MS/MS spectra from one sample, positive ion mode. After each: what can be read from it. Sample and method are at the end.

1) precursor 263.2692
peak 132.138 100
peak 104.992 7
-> Ion formula probably C14H35N2O2+. Estimated probability 0.74. RT = 889 s.
Peaks: 132.138 = C7H18NO+

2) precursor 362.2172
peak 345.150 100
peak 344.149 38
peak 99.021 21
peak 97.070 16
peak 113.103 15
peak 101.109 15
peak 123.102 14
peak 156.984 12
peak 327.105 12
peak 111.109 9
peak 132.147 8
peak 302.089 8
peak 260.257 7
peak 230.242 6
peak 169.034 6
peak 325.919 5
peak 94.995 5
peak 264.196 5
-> The ion is C17H32NO7+. A better scan would help confirm this. Some main peaks are unassigned, so the spectrum may be mixed. RT = 891 s

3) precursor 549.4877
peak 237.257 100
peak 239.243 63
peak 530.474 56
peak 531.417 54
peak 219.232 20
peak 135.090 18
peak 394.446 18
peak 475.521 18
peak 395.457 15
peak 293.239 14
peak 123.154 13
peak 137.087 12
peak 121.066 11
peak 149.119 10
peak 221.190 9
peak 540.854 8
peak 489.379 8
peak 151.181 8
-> Ion formula probably C35H65O4+. RT = 892 s

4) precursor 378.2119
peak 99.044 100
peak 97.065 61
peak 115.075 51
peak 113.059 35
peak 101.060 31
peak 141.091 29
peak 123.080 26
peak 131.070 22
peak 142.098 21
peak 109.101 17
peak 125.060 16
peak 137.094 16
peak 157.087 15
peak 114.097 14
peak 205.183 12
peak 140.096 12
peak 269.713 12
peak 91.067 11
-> Ion formula probably C17H32NO8+. This spectrum alone may not be enough to confirm it. Estimated probability 0.53. RT = 896 s.
Peaks: 97.065 = C6H9O+ | 99.044 = C5H7O2+ | 101.060 = C5H9O2+ | 109.101 = C8H13+ | 113.059 = C6H9O2+ | 115.075 = C6H11O2+ | 123.080 = C8H11O+ | 125.060 = C7H9O2+ | 131.070 = C6H11O3+ | 141.091 = C8H13O2+ | 205.183 = C14H23N+•

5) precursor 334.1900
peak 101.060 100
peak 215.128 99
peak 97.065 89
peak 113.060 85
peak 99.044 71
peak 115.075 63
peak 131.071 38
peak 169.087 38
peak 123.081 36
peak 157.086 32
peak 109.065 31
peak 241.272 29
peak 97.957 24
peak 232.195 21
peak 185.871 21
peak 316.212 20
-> Low-mass fragments fit 169.087 C9H13O3+, 157.086 C8H13O3+, 131.071 C6H11O3+, 123.081 C8H11O+, 115.075 C6H11O2+, 113.060 C6H9O2+, 109.065 C7H9O+, 101.060 C5H9O2+, 97.065 C6H9O+. RT = 899 s

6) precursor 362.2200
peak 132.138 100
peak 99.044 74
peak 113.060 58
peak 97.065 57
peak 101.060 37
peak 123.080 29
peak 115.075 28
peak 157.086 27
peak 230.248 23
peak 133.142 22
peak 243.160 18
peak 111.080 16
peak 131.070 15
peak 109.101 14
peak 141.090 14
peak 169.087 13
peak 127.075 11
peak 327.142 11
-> Low-mass fragments fit 157.086 C8H13O3+, 132.138 C7H18NO+, 131.070 C6H11O3+, 123.080 C8H11O+, 115.075 C6H11O2+, 113.060 C6H9O2+, 111.080 C7H11O+, 109.101 C8H13+, 101.060 C5H9O2+, 99.044 C5H7O2+, 97.065 C6H9O+. RT = 902 s

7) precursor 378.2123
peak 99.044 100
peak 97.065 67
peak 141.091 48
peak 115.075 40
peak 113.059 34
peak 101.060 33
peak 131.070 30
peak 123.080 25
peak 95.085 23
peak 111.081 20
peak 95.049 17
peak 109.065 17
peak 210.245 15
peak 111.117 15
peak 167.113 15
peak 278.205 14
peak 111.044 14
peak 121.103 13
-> Candidate ion formulas, none certain: C17H32NO8+, score 0.74; C18H36NO3S2+, score 0.09. Top candidate: [M+NH4]+ of C17H28O8. Assuming C17H32NO8+: fragment formulas: 141.091 C8H13O2+, 131.070 C6H11O3+, 123.080 C8H11O+, 115.075 C6H11O2+, 113.059 C6H9O2+, 111.117 C8H15+, 111.081 C7H11O+, 111.044 C6H7O2+, 109.065 C7H9O+, 101.060 C5H9O2+, 99.044 C5H7O2+, 97.065 C6H9O+, 95.085 C7H11+, 95.049 C6H7O+. RT = 906 s

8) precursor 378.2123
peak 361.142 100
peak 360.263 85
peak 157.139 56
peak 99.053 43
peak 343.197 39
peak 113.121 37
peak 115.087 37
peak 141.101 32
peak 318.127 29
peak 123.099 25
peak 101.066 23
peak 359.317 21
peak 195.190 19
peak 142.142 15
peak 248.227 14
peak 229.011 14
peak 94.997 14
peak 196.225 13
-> Low-mass fragments fit 115.087 C5H11N2O+. RT = 906 s

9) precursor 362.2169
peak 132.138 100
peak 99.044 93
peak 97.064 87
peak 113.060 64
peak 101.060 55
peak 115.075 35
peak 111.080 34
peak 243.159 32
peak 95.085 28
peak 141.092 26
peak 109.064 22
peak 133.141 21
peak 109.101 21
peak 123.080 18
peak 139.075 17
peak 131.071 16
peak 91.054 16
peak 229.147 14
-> The ion is C17H32NO7+. A better scan would help confirm this. Estimated probability 0.95. RT = 909 s.
Peaks: 91.054 = C7H7+ | 95.085 = C7H11+ | 97.064 = C6H9O+ | 99.044 = C5H7O2+ | 101.060 = C5H9O2+ | 109.064 = C7H9O+ | 109.101 = C8H13+ | 111.080 = C7H11O+ | 113.060 = C6H9O2+ | 115.075 = C6H11O2+ | 123.080 = C8H11O+ | 131.071 = C6H11O3+ | 139.075 = C8H11O2+ | 141.092 = C8H13O2+ | 243.159 = C13H23O4+

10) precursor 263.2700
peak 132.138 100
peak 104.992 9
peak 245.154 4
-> Ion formula probably C14H35N2O2+. Estimated probability 0.74. RT = 909 s.
Peaks: 132.138 = C7H18NO+

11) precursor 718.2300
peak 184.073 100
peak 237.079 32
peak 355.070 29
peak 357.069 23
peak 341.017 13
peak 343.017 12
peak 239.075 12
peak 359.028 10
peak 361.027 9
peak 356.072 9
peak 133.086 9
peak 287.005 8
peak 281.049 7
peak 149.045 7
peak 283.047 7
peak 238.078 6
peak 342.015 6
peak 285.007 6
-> Low-mass fragments fit 149.045 C5H9O5+, 133.086 C6H13O3+. RT = 912 s

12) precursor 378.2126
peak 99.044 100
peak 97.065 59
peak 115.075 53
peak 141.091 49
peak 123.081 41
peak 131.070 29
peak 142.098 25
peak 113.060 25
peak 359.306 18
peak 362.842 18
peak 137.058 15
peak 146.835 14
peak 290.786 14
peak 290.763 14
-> Low-mass fragments fit 141.091 C8H13O2+, 131.070 C6H11O3+, 123.081 C8H11O+, 113.060 C6H9O2+, 99.044 C5H7O2+, 97.065 C6H9O+. Candidate ion formulas, none certain: C17H32NO8+, score 0.35; C18H36NO3S2+, score 0.14. RT = 916 s

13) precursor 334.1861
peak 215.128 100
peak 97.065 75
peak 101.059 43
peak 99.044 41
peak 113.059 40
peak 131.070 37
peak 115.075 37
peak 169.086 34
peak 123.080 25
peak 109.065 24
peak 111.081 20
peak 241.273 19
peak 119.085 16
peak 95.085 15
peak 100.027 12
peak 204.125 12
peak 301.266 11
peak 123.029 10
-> Ion formula probably C15H28NO7+. A better scan would help confirm this. Estimated probability 0.73. RT = 921 s.
Peaks: 95.085 = C7H11+ | 97.065 = C6H9O+ | 99.044 = C5H7O2+ | 101.059 = C5H9O2+ | 109.065 = C7H9O+ | 111.081 = C7H11O+ | 113.059 = C6H9O2+ | 115.075 = C6H11O2+ | 119.085 = C9H11+ | 123.029 = C3H7O5+ | 123.080 = C8H11O+ | 131.070 = C6H11O3+ | 169.086 = C9H13O3+ | 215.128 = C11H19O4+

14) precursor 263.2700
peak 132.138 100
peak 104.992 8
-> Ion formula probably C14H35N2O2+. Estimated probability 0.74. RT = 924 s.
Peaks: 132.138 = C7H18NO+

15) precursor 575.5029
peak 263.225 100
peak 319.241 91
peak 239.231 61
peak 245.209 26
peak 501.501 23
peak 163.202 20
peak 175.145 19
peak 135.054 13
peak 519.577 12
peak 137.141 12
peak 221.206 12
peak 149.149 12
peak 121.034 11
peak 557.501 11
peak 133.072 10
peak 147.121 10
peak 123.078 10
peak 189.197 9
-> The ion is C37H67O4+. A better scan would help confirm this. Some main peaks are unassigned, so the spectrum may be mixed. RT = 927 s

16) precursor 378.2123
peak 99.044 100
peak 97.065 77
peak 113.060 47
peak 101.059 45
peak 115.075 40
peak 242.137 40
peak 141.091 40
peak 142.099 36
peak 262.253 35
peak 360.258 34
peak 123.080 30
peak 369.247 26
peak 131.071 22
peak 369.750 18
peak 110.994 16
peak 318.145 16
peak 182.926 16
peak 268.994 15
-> Low-mass fragments fit 141.091 C8H13O2+, 131.071 C6H11O3+, 123.080 C8H11O+, 113.060 C6H9O2+, 101.059 C5H9O2+, 99.044 C5H7O2+, 97.065 C6H9O+. Candidate ion formulas, none certain: C17H32NO8+, score 0.40. RT = 928 s

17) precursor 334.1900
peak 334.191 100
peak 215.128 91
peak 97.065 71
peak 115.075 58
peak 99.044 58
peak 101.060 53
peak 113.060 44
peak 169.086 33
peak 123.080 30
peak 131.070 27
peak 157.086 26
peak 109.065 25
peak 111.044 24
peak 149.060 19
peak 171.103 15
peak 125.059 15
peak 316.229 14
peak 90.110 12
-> Low-mass fragments fit 157.086 C8H13O3+, 131.070 C6H11O3+, 125.059 C7H9O2+, 123.080 C8H11O+, 115.075 C6H11O2+, 113.060 C6H9O2+, 111.044 C6H7O2+, 109.065 C7H9O+, 101.060 C5H9O2+, 99.044 C5H7O2+, 97.065 C6H9O+. RT = 931 s

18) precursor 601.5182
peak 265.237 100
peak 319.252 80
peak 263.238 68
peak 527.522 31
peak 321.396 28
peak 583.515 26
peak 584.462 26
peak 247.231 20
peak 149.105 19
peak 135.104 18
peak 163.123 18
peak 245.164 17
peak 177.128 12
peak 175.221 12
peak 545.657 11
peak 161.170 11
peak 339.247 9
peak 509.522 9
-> Ion formula probably C39H69O4+. Some main peaks are unassigned, so the spectrum may be mixed. RT = 935 s

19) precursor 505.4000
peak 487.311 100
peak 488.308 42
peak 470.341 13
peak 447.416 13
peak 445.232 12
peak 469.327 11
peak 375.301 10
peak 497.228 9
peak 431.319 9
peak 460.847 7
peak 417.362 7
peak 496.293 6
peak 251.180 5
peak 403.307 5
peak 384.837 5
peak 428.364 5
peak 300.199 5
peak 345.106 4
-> Ion formula probably C30H53N2O4+. A better scan would help confirm this. Some main peaks are unassigned, so the spectrum may be mixed. RT = 935 s

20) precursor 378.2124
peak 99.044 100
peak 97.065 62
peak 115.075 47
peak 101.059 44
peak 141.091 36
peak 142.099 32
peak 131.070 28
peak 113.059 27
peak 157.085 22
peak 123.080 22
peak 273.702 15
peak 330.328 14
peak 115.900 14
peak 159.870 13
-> Candidate ion formulas, none certain: C17H32NO8+, score 0.52; C18H36NO3S2+, score 0.16. Top candidate: [M+NH4]+ of C17H28O8. Assuming C17H32NO8+: fragments: 157.085 C8H13O3+, 141.091 C8H13O2+, 131.070 C6H11O3+, 123.080 C8H11O+, 115.075 C6H11O2+, 113.059 C6H9O2+, 101.059 C5H9O2+, 99.044 C5H7O2+, 97.065 C6H9O+. RT = 940 s

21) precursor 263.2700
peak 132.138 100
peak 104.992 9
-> Ion formula probably C14H35N2O2+. Estimated probability 0.74. RT = 944 s.
Peaks: 132.138 = C7H18NO+

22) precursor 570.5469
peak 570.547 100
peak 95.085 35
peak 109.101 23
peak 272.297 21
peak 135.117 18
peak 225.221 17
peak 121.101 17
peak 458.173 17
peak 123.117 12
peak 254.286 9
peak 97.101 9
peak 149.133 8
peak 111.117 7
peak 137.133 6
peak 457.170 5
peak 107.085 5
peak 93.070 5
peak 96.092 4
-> Low-mass fragments fit 149.133 C11H17+, 137.133 C10H17+, 135.117 C10H15+, 123.117 C9H15+, 121.101 C9H13+, 111.117 C8H15+, 109.101 C8H13+, 107.085 C8H11+, 97.101 C7H13+, 95.085 C7H11+, 93.070 C7H9+. RT = 947 s

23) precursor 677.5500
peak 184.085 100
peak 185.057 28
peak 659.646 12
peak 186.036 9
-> Likely inorganic or metal-containing ion. A better scan would help confirm this. Estimated probability 0.78. RT = 953 s

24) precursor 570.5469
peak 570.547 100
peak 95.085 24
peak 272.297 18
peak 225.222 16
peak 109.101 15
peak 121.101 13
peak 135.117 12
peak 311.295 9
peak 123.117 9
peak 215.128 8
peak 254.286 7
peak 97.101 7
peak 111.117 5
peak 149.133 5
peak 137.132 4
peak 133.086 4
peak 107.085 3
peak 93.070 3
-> Low-mass fragments fit 149.133 C11H17+, 137.132 C10H17+, 135.117 C10H15+, 133.086 C6H13O3+, 123.117 C9H15+, 121.101 C9H13+, 111.117 C8H15+, 109.101 C8H13+, 107.085 C8H11+, 97.101 C7H13+, 95.085 C7H11+, 93.070 C7H9+. Possible markers: 133.086 (polyethylene glycol unit). RT = 957 s

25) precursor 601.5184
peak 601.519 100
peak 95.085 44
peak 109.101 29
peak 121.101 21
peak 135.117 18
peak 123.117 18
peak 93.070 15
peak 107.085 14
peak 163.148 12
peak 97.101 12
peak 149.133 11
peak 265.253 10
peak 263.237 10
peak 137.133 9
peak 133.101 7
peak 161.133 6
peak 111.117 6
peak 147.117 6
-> Ion C39H69O4+, likely [M+H-H2O]+ of C39H70O5; structure open. Estimated probability 0.83. RT = 958 s.
Peaks: 93.070 = C7H9+ | 95.085 = C7H11+ | 97.101 = C7H13+ | 107.085 = C8H11+ | 109.101 = C8H13+ | 111.117 = C8H15+ | 121.101 = C9H13+ | 123.117 = C9H15+ | 133.101 = C10H13+ | 135.117 = C10H15+ | 137.133 = C10H17+ | 147.117 = C11H15+ | 149.133 = C11H17+ | 161.133 = C12H17+ | 163.148 = C12H19+ | 263.237 = C18H31O+ | 265.253 = C18H33O+ | 601.519 = C39H69O4+ (precursor)

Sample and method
Mass spectrometer: LTQ Velos ETD
This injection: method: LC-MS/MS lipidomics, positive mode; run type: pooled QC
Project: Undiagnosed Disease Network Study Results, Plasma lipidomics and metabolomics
